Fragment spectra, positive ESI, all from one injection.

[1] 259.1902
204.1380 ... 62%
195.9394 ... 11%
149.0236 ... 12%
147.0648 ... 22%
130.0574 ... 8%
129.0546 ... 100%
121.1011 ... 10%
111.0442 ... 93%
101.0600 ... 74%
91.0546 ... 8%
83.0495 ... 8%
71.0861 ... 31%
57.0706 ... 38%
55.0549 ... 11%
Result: Likely Mono(2-ethylhexyl) adipate, CCCCC(CC)COC(=O)CCCCC(=O)O or a close isomer (C14H26O4, [M+H]+). Likely class: Fatty Acyls. Retention 3464 s.
Peaks: 55.0549 C4H7+; 57.0706 C4H9+; 71.0861 C5H11+; 83.0495 C5H7O+; 91.0546 C7H7+; 101.0600 C5H9O2+; 111.0442 C6H7O2+; 121.1011 C9H13+; 129.0546 C6H9O3+; 147.0648 C6H11O4+
Chance of each structure for C14H26O4 [M+H]+: Mono(2-ethylhexyl) adipate, CCCCC(CC)COC(=O)CCCCC(=O)O (19%); Diisobutyl adipate, CC(C)COC(=O)CCCCC(=O)OCC(C)C (4%); something else (77%)

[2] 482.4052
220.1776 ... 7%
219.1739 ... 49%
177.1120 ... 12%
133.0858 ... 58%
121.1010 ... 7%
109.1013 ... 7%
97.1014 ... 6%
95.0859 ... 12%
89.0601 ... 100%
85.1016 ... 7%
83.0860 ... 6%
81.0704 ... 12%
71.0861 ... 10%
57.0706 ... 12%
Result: Likely formula C25H52O7 ([M+NH4]+, ion C25H56NO7+). Likely class: Organooxygen compounds. A better scan would help confirm this. Retention 3461 s.
Peaks: 57.0706 C4H9+; 71.0861 C5H11+; 81.0704 C6H9+; 83.0860 C6H11+; 85.1016 C6H13+; 95.0859 C7H11+; 97.1014 C7H13+; 109.1013 C8H13+; 121.1010 C9H13+; 219.1739 C15H23O+
Chance of each structure for C25H52O7 [M+NH4]+: CCCCCCCCCCCCCOCCOCCOCCOCCOCCOCCO (17%); CCCCCCCCCCCC(C)OCCOCCOCCOCCOCCOCCO (in silico) (10%); CC(C)CCCCCCCCCCOCCOCCOCCOCCOCCOCCO (3%); something else (70%)

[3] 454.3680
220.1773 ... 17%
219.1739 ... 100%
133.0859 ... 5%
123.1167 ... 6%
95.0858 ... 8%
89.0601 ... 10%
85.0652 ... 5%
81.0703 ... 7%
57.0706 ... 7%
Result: Ion formula probably C30H48NO2+. Retention 3463 s.
Peaks: 57.0706 C4H9+; 81.0703 C6H9+; 85.0652 C5H9O+; 95.0858 C7H11+; 123.1167 C9H15+; 219.1739 C15H23O+

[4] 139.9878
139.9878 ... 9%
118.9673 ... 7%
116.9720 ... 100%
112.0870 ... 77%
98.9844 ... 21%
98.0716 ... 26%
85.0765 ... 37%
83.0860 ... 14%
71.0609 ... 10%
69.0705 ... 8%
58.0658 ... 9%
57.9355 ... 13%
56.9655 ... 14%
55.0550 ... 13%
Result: No confident formula. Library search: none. Retention 3465 s.

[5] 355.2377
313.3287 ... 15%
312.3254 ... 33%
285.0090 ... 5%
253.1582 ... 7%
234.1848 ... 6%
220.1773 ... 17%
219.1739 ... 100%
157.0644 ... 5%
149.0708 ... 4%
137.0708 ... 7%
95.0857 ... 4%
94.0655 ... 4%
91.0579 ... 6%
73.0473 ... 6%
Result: [M+H]+ of C22H30N2O2; a weak lead is 1-[(3,5-ditert-butyl-4-hydroxyphenyl)methyl]-3-phenylurea, CC(C)(C)c1cc(CNC(=O)Nc2ccccc2)cc(C(C)(C)C)c1O or something close to it. Likely class: Benzene and substituted derivatives. Retention 3466 s.
Peaks: 94.0655 C6H8N+; 95.0857 C7H11+; 137.0708 C7H9N2O+; 149.0708 C8H9N2O+; 157.0644 C11H9O+; 219.1739 C15H23O+; 234.1848 C15H24NO+; 253.1582 C18H21O+
Chance of each structure for C22H30N2O2 [M+H]+: 1-[(3,5-ditert-butyl-4-hydroxyphenyl)methyl]-3-phenylurea, CC(C)(C)c1cc(CNC(=O)Nc2ccccc2)cc(C(C)(C)C)c1O (25%); something else (75%)

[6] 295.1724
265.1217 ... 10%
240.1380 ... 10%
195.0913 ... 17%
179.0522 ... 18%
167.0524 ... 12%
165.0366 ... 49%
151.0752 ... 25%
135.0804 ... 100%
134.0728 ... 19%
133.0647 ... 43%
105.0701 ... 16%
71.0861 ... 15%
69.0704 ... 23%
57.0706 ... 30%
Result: Fragments with one fitting formula: 135.0804 C9H11O+, 133.0647 C9H9O+, 105.0701 C8H9+, 71.0861 C5H11+, 69.0704 C5H9+. Tentative formulas, best first: C17H27O2S+ (70% of fragment height). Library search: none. Retention 3466 s.

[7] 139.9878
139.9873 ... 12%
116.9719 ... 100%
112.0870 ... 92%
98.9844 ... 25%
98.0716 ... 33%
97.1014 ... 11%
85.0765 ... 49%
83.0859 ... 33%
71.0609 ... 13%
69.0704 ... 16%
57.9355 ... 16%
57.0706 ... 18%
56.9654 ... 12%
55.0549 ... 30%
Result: Reads as inorganic or metal-containing ion. A better scan would help confirm this. Retention 3455 s.

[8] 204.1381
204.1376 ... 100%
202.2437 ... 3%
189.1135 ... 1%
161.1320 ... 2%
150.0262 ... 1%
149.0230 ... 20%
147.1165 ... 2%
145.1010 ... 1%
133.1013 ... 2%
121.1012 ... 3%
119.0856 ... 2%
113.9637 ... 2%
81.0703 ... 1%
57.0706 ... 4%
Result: Ion formula probably C13H18NO+. Retention 3456 s.

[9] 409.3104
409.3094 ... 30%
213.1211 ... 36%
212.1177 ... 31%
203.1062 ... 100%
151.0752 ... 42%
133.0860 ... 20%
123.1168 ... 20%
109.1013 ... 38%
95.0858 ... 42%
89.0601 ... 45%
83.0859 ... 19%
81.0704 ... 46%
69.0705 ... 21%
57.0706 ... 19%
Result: Ion formula probably C28H41O2+. This spectrum alone may not be enough to confirm it. Retention 3460 s.
Peaks: 57.0706 C4H9+; 69.0705 C5H9+; 81.0704 C6H9+; 83.0859 C6H11+; 95.0858 C7H11+; 109.1013 C8H13+; 123.1168 C9H15+; 151.0752 C9H11O2+; 203.1062 C13H15O2+; 409.3094 C28H41O2+ precursor

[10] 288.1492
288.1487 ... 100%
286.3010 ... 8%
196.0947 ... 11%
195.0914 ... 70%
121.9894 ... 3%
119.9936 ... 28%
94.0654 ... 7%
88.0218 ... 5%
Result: [M+H]+ of C19H17N3; a weak lead is Triphenylguanidine, c1ccc(N=C(Nc2ccccc2)Nc2ccccc2)cc1 or something close to it. Likely class: Benzene and substituted derivatives. Retention 3457 s.
Peaks: 94.0654 C6H8N+; 195.0914 C13H11N2+ loss of C6H7N; 288.1487 C19H18N3+ precursor
Chance of each structure for C19H17N3 [M+H]+: Triphenylguanidine, c1ccc(N=C(Nc2ccccc2)Nc2ccccc2)cc1 (47%); C.I. Basic Red 9, N=C1C=CC(=C(c2ccc(N)cc2)c2ccc(N)cc2)C=C1 (3%); something else (50%)

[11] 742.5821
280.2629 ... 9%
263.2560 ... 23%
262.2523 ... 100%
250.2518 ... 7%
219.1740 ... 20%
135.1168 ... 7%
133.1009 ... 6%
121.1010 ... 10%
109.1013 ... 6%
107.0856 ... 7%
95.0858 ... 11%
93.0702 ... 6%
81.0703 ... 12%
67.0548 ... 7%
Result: Likely the lipid HexCer 36:2;O3 (C42H79NO9, [M+H]+). Retention 3461 s.
Peaks: 67.0548 C5H7+; 81.0703 C6H9+; 93.0702 C7H9+; 95.0858 C7H11+; 107.0856 C8H11+; 109.1013 C8H13+; 121.1010 C9H13+; 133.1009 C10H13+; 135.1168 C10H15+; 219.1740 C15H23O+; 262.2523 C18H32N+; 280.2629 C18H34NO+

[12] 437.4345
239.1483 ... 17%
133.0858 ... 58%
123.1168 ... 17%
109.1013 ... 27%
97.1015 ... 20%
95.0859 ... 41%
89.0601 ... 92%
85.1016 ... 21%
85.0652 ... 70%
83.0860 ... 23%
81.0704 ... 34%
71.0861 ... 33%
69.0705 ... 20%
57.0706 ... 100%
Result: Fragments with one fitting formula: 133.0858 C6H13O3+, 123.1168 C9H15+, 109.1013 C8H13+, 97.1015 C7H13+, 95.0859 C7H11+, 89.0601 C4H9O2+, 85.1016 C6H13+, 85.0652 C5H9O+, 83.0860 C6H11+, 81.0704 C6H9+. Commonly read as 133.0858 (polyethylene glycol unit), 89.0601 (polyethylene glycol unit), though other structures fit. No confident formula. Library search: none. Retention 3463 s.

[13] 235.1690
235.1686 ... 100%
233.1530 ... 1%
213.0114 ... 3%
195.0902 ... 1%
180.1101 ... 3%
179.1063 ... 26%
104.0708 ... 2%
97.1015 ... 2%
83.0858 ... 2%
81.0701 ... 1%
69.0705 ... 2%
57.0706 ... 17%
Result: [M+H]+ of C15H22O2; a weak lead is 3,5-Ditert-butyl-4-hydroxybenzaldehyde, CC(C)(C)c1cc(C=O)cc(C(C)(C)C)c1O or something close to it. Retention 3461 s.
Peaks: 57.0706 C4H9+; 69.0705 C5H9+; 81.0701 C6H9+; 83.0858 C6H11+; 97.1015 C7H13+; 179.1063 C11H15O2+ loss of C4H8; 235.1686 C15H23O2+ precursor
Chance of each structure for C15H22O2 [M+H]+: 3,5-Ditert-butyl-4-hydroxybenzaldehyde, CC(C)(C)c1cc(C=O)cc(C(C)(C)C)c1O (42%); 3,5-Di-tert-butylsalicylaldehyde, CC(C)(C)c1cc(C=O)c(O)c(C(C)(C)C)c1 (6%); something else (52%)

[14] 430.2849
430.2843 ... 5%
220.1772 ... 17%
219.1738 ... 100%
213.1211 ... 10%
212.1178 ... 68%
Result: Ion formula probably C28H36N3O+. Retention 3459 s.
Peaks: 212.1178 C13H14N3+; 219.1738 C15H23O+; 430.2843 C28H36N3O+ precursor
Chance of each structure for C28H35N3O [M+H]+: CC(C)(C)c1cc(CNC(=Nc2ccccc2)Nc2ccccc2)cc(C(C)(C)C)c1O (in silico) (13%); something else (87%)

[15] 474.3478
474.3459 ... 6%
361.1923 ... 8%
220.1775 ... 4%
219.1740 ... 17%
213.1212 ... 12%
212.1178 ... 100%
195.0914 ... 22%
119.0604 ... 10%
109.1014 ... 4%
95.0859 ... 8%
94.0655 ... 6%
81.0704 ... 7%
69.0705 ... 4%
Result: Fragments with one fitting formula: 119.0604 C7H7N2+, 95.0859 C7H11+, 94.0655 C6H8N+, 81.0704 C6H9+. Tentative formulas, best first: C31H44N3O+ (72% of fragment height). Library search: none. Retention 3462 s.

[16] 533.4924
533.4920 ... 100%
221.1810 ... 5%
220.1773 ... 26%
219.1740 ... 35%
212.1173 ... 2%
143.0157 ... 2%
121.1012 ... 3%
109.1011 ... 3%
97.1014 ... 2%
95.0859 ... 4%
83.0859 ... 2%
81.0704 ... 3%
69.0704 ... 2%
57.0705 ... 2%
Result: Fragments with one fitting formula: 121.1012 C9H13+, 109.1011 C8H13+, 97.1014 C7H13+, 95.0859 C7H11+, 83.0859 C6H11+, 81.0704 C6H9+, 69.0704 C5H9+. No confident formula. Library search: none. Retention 3461 s.

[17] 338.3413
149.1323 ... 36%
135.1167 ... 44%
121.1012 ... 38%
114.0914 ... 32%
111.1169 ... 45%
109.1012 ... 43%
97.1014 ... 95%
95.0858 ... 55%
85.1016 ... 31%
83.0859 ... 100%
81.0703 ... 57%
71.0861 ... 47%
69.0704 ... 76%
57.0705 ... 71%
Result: Likely the lipid FA 22:1 amide (C22H43NO, [M+H]+). Retention 3458 s.
Peaks: 57.0705 C4H9+; 69.0704 C5H9+; 71.0861 C5H11+; 81.0703 C6H9+; 83.0859 C6H11+; 85.1016 C6H13+; 95.0858 C7H11+; 97.1014 C7H13+; 109.1012 C8H13+; 111.1169 C8H15+; 114.0914 C6H12NO+; 121.1012 C9H13+; 135.1167 C10H15+; 149.1323 C11H17+

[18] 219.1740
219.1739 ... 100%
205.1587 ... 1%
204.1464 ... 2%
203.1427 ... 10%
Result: Likely formula C15H22O ([M+H]+, ion C15H23O+). Retention 3461 s.
Peaks: 203.1427 C14H19O+ loss of CH4; 205.1587 C14H21O+ loss of CH2; 219.1739 C15H23O+ precursor

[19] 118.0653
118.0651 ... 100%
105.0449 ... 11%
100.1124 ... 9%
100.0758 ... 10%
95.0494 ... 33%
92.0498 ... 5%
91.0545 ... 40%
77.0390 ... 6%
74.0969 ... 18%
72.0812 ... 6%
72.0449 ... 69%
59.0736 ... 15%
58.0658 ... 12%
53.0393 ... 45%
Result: Ion formula C8H8N+; adduct and structure open. Retention 3456 s.

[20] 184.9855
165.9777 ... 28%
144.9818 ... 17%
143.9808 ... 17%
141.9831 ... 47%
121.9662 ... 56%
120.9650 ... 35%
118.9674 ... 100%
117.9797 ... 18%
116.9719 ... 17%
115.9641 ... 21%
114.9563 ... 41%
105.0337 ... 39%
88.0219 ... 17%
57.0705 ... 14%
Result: Reads as inorganic or metal-containing ion. Retention 3458 s.

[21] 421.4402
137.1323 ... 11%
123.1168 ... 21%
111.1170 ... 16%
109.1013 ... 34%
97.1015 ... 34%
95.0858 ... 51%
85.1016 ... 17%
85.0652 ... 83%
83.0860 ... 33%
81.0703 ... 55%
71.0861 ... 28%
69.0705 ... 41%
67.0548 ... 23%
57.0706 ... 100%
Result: Fragments with one fitting formula: 137.1323 C10H17+, 123.1168 C9H15+, 111.1170 C8H15+, 109.1013 C8H13+, 97.1015 C7H13+, 95.0858 C7H11+, 85.1016 C6H13+, 85.0652 C5H9O+, 83.0860 C6H11+, 81.0703 C6H9+, 71.0861 C5H11+. No confident formula. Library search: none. Retention 3460 s.

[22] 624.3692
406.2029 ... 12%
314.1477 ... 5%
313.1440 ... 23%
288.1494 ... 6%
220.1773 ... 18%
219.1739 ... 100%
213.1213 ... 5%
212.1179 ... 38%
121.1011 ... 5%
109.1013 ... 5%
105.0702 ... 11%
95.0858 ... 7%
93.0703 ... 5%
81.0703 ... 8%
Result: Fragments with one fitting formula: 105.0702 C8H9+, 95.0858 C7H11+, 93.0703 C7H9+, 81.0703 C6H9+. No confident formula. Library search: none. Retention 3464 s.

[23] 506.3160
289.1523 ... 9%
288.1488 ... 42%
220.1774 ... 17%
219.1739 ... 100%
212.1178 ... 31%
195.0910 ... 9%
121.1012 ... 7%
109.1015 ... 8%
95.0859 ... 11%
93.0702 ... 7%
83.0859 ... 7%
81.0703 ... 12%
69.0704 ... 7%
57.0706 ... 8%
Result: Fragments with one fitting formula: 121.1012 C9H13+, 109.1015 C8H13+, 95.0859 C7H11+, 93.0702 C7H9+, 83.0859 C6H11+, 81.0703 C6H9+, 69.0704 C5H9+. No confident formula. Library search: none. Retention 3458 s.

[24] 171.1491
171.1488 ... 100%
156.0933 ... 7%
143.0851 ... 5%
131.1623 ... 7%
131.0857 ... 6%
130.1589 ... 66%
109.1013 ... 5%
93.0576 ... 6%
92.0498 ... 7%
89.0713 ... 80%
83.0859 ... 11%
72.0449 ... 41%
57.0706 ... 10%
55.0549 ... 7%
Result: Tentatively 3-Cyclohexyl-1,1-dimethylurea, CN(C)C(=O)NC1CCCCC1 (C9H18N2O, [M+H]+). Retention 3457 s.
Peaks: 55.0549 C4H7+; 57.0706 C4H9+; 72.0449 C3H6NO+ loss of C6H13N; 83.0859 C6H11+ loss of C3H8N2O; 89.0713 C3H9N2O+ loss of C6H10; 92.0498 C6H6N+ loss of C3H13NO; 109.1013 C8H13+ loss of CH6N2O; 171.1488 C9H19N2O+ precursor
Chance of each structure for C9H18N2O [M+H]+: 3-Cyclohexyl-1,1-dimethylurea, CN(C)C(=O)NC1CCCCC1 (51%); something else (49%)

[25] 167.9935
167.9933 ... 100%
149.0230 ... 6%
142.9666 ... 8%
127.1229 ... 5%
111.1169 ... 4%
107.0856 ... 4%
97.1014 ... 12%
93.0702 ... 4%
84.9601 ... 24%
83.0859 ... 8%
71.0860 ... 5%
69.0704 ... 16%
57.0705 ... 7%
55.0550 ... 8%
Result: Ion formula probably C7H6NS2+. This spectrum alone may not be enough to confirm it. Retention 3456 s.

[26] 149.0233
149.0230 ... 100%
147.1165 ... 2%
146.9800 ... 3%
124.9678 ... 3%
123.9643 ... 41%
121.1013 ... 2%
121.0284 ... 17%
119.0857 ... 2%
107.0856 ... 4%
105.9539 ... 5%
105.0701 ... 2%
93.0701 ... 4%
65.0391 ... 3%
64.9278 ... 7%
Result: Ion formula probably C8H5O3+. May be an in-source fragment. Retention 3455 s.

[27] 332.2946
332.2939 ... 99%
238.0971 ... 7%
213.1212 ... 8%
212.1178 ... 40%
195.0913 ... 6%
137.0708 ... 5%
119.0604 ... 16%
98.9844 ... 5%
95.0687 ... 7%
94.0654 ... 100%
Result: [M+H]+ of C22H37NO; a weak lead is N-phenylhexadecanamide, CCCCCCCCCCCCCCCC(=O)Nc1ccccc1 or something close to it. Retention 3465 s.
Peaks: 94.0654 C6H8N+; 332.2939 C22H38NO+ precursor
Chance of each structure for C22H37NO [M+H]+: N-phenylhexadecanamide, CCCCCCCCCCCCCCCC(=O)Nc1ccccc1 (52%); something else (48%)

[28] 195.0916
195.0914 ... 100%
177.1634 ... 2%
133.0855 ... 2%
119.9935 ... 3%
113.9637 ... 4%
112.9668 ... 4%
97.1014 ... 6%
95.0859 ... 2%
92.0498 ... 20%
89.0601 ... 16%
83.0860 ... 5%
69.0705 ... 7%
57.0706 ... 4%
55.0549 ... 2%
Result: Ion formula C13H11N2+; adduct and structure open. Retention 3466 s.

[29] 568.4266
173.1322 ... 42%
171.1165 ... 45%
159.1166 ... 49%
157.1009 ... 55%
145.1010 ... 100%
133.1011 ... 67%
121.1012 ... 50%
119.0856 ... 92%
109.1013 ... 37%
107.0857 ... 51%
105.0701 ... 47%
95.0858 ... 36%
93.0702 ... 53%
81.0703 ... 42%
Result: Fragments with one fitting formula: 173.1322 C13H17+, 159.1166 C12H15+, 157.1009 C12H13+, 145.1010 C11H13+, 133.1011 C10H13+, 121.1012 C9H13+, 119.0856 C9H11+, 109.1013 C8H13+, 107.0857 C8H11+, 105.0701 C8H9+, 95.0858 C7H11+, 93.0702 C7H9+, 81.0703 C6H9+. No confident formula. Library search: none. Retention 3467 s.

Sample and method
Source: Nelumbo nucifera
Instrument: Q Exactive
Study design: Lotus leaf (Nelumbinis Folium) was analysed by LC-MS/MS for a GNPS molecular networking workshop.
Sample: material: leaf; method: Q Exactive
Study: Workshop molecular network
